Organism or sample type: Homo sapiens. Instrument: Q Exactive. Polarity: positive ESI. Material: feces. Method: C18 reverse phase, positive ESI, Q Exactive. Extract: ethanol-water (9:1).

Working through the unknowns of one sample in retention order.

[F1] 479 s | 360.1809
+++ (> 40 %)	163.0754 [C10H11O2+], 314.8742, 105.0333 [C7H5O+]
++ (10–40 %)	296.8632, 232.9280
+ (≤ 10 %)	143.0751, 250.9395, 84.9596, 66.8887
Assignment: Composition C20H26NO5+; not identified further. A better scan would help confirm this.

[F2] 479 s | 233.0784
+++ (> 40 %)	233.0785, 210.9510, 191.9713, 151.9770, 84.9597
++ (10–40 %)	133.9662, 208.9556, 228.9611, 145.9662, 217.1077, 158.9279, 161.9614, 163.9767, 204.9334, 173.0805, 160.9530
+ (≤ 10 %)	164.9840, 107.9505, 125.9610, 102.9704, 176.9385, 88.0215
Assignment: Likely inorganic or metal-containing ion.

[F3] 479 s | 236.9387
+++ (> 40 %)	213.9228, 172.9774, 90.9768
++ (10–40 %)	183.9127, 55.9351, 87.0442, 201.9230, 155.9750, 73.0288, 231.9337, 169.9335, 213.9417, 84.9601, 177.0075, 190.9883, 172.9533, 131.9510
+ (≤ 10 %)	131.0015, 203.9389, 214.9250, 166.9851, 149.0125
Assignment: Likely inorganic or metal-containing ion.
